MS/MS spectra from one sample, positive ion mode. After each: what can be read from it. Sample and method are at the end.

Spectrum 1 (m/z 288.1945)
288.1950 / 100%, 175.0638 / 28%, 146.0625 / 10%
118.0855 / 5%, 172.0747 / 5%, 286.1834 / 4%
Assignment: The ion is C18H26NO2+. A better scan would help confirm this. Eluted at 11.0 min.

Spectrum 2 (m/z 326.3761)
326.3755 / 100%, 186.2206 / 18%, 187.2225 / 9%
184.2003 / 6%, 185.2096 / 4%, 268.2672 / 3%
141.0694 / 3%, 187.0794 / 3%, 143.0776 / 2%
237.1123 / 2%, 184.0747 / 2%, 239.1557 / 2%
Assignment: The ion is C22H48N+. A better scan would help confirm this. Eluted at 11.3 min.

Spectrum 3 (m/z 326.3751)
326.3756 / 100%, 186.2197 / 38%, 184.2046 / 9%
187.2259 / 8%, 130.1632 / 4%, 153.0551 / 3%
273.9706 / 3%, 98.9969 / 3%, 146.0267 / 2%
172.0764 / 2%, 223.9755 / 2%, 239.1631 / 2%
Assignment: [M]+ of C22H48N: Didecyl-dimethylammonium, CCCCCCCCCC[N+](C)(C)CCCCCCCCCC, or an isomer much like it. Likely class: Organonitrogen compounds. A better scan would help confirm this. Estimated probability 0.91. Eluted at 11.3 min.
Fragment ions: m/z 184.2046 C12H26N+; m/z 186.2197 C12H28N+; m/z 326.3756 precursor
Possible structures for C22H48N [M]+ (probability): Didecyl-dimethylammonium, CCCCCCCCCC[N+](C)(C)CCCCCCCCCC (0.91); none of these (0.09)

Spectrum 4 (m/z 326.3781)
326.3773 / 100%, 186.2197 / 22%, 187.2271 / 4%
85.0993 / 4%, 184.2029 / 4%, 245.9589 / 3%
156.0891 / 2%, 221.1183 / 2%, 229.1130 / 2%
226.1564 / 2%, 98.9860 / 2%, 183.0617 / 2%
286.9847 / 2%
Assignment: C22H48N+; most likely C22H48N as [M]+. No structure assigned. Likely class: Organonitrogen compounds. Estimated probability 0.72. Eluted at 11.4 min.
Fragment ions: m/z 186.2197 C12H28N+; m/z 326.3773 precursor
Possible structures for C22H48N [M]+ (probability): Didecyl-dimethylammonium, CCCCCCCCCC[N+](C)(C)CCCCCCCCCC (0.30); none of these (0.70)

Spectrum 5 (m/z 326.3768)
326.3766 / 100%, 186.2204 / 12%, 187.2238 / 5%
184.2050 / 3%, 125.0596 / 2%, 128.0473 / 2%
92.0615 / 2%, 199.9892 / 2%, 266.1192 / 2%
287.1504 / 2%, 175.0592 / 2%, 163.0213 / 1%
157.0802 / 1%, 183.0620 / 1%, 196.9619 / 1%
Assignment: [M]+ of C22H48N; probably Didecyl-dimethylammonium, CCCCCCCCCC[N+](C)(C)CCCCCCCCCC or a near isomer. Eluted at 11.7 min.

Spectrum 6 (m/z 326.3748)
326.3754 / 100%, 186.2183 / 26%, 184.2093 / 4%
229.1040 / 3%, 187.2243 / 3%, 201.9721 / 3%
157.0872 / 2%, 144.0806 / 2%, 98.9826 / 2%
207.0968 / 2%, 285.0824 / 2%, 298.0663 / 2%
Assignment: Tentatively Didecyl-dimethylammonium, CCCCCCCCCC[N+](C)(C)CCCCCCCCCC or a related isomer (C22H48N, [M]+). Eluted at 11.7 min.

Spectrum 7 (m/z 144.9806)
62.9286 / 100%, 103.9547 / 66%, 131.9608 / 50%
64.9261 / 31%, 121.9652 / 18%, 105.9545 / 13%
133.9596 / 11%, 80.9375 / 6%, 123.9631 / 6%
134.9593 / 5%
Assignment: Likely inorganic or metal-containing ion. Estimated probability 0.80. Eluted at 11.8 min.

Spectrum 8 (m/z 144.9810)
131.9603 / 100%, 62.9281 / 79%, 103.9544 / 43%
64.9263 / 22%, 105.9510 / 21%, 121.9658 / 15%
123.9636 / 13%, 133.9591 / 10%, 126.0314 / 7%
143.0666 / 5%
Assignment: Likely inorganic or metal-containing ion. Estimated probability 0.80. Eluted at 11.9 min.

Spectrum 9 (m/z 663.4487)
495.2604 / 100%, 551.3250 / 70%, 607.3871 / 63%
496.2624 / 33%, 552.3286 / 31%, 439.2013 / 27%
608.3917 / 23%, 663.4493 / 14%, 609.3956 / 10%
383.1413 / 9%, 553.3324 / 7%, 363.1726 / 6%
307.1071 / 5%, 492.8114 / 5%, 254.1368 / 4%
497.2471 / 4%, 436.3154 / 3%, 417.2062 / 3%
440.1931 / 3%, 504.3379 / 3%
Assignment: [M+H]+ of C42H63O4P, probably Tris(2,4-di-tert-butylphenyl)phosphate, CC(C)(C)c1ccc(OP(=O)(Oc2ccc(C(C)(C)C)cc2C(C)(C)C)Oc2ccc(C(C)(C)C)cc2C(C)(C)C)c(C(C)(C)C)c1. Likely class: Organic phosphoric acids and derivatives. Estimated probability 0.83. Eluted at 12.2 min.
Fragment ions: m/z 307.1071 C16H20O4P+; m/z 383.1413 C22H24O4P+; m/z 439.2013 C26H32O4P+; m/z 495.2604 C30H40O4P+; m/z 551.3250 C34H48O4P+; m/z 607.3871 C38H56O4P+ (C4H8 lost); m/z 663.4493 precursor
Possible structures for C42H63O4P [M+H]+ (probability): Tris(2,4-di-tert-butylphenyl)phosphate, CC(C)(C)c1ccc(OP(=O)(Oc2ccc(C(C)(C)C)cc2C(C)(C)C)Oc2ccc(C(C)(C)C)cc2C(C)(C)C)c(C(C)(C)C)c1 (0.83); none of these (0.17)

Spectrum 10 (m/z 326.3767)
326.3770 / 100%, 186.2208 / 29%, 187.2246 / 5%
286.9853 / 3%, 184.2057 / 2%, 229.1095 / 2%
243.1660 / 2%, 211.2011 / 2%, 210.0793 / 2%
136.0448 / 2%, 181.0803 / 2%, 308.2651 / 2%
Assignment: Tentatively Didecyl-dimethylammonium, CCCCCCCCCC[N+](C)(C)CCCCCCCCCC or a related isomer (C22H48N, [M]+). Likely class: Organonitrogen compounds. A better scan would help confirm this. Estimated probability 0.58. Eluted at 12.2 min.
Fragment ions: m/z 184.2057 C12H26N+; m/z 186.2208 C12H28N+; m/z 326.3770 precursor
Possible structures for C22H48N [M]+ (probability): Didecyl-dimethylammonium, CCCCCCCCCC[N+](C)(C)CCCCCCCCCC (0.58); none of these (0.42)

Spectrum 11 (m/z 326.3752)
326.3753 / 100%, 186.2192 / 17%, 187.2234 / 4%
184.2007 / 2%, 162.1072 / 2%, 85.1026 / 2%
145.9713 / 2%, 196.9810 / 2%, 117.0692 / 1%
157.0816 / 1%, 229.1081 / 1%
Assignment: Tentatively Didecyl-dimethylammonium, CCCCCCCCCC[N+](C)(C)CCCCCCCCCC or a related isomer (C22H48N, [M]+). Eluted at 12.3 min.

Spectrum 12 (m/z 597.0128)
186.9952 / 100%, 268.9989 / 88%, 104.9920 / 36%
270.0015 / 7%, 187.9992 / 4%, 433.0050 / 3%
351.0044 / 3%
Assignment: Likely salt cluster ion: C14H21O14Na8+. Estimated probability 0.94. Eluted at 12.7 min.

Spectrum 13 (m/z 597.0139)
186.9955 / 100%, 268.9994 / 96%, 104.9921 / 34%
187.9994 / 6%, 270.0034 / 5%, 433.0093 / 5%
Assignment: Likely salt cluster ion: C14H21O14Na8+. Estimated probability 0.94. Eluted at 12.7 min.

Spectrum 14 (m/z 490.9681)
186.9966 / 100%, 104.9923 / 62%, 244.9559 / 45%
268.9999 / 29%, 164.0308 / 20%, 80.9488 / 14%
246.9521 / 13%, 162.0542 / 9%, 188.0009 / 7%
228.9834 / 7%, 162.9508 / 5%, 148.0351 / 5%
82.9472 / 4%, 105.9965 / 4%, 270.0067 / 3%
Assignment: Candidate ion formulas, none certain: C15H11N2O13S2+ 0.22. Eluted at 12.8 min.

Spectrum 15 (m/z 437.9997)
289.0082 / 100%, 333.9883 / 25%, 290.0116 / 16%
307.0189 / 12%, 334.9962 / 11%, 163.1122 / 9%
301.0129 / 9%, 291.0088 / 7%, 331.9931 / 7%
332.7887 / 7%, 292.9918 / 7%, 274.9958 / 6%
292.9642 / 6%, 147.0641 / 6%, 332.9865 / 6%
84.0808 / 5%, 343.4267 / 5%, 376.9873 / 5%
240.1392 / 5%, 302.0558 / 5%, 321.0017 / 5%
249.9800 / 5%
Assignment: By mass alone: 163.1122 C11H15O+, 84.0808 C5H10N+. Eluted at 13.1 min.

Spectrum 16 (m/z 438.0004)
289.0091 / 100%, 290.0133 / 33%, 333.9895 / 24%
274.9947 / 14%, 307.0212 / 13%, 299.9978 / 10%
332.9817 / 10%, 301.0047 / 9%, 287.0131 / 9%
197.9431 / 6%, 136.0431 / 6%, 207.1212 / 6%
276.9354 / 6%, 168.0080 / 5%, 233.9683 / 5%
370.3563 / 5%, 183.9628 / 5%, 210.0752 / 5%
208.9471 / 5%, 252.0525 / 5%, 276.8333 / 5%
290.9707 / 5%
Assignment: Candidate ion formulas, none certain: C18H13ClNO8S+ 0.09. Eluted at 13.2 min.

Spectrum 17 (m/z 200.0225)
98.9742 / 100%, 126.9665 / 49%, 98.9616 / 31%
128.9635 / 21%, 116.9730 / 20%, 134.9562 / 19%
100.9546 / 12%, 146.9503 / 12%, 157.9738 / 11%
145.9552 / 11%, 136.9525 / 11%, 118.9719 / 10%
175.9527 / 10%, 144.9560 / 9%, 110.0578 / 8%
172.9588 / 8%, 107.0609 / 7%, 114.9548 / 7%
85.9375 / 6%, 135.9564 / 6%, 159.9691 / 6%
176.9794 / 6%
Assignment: Likely inorganic or metal-containing ion. Estimated probability 0.80. Eluted at 13.2 min.

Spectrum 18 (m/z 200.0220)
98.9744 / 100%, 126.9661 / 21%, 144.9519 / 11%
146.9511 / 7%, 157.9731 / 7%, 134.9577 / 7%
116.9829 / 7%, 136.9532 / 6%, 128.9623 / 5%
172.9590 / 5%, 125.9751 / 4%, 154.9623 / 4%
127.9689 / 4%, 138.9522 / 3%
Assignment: Likely inorganic or metal-containing ion. Estimated probability 0.80. Eluted at 13.4 min.

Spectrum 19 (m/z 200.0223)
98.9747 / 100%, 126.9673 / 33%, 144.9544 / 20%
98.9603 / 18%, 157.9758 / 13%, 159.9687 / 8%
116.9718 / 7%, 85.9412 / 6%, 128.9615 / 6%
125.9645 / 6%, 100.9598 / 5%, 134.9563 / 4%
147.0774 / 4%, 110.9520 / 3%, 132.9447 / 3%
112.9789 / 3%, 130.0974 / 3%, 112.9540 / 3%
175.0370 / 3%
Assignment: Likely inorganic or metal-containing ion. Estimated probability 0.80. Eluted at 13.4 min.

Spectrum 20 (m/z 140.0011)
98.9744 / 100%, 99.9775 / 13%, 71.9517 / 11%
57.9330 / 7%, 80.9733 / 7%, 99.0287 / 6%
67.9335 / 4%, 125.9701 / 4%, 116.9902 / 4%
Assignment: Likely inorganic or metal-containing ion. Estimated probability 0.80. Eluted at 13.6 min.

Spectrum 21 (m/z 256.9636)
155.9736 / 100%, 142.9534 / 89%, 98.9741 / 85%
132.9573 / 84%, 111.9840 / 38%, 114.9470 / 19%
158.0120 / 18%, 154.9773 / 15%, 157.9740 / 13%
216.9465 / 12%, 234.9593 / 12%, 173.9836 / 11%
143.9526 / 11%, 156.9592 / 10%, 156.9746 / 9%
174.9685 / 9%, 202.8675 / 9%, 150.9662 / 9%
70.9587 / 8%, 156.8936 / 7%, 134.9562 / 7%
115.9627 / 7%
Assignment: Likely inorganic or metal-containing ion. Estimated probability 0.80. Eluted at 13.7 min.

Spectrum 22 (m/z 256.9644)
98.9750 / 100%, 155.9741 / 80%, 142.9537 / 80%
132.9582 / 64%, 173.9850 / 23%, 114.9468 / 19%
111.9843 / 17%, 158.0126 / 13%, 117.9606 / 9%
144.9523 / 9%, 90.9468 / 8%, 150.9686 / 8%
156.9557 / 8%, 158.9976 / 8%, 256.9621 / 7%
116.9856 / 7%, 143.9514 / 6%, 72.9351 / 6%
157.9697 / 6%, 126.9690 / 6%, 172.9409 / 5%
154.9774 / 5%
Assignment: Likely inorganic or metal-containing ion. Estimated probability 0.80. Eluted at 13.7 min.

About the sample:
Organism or sample type: Pseudomonas aeruginosa
Instrument: impact
Run details: porcine gastric mucin: none; setting: static 24-well plate, 37 C; medium: SCFM1 artificial sputum medium; time: 72 h; strain: PAO1
Data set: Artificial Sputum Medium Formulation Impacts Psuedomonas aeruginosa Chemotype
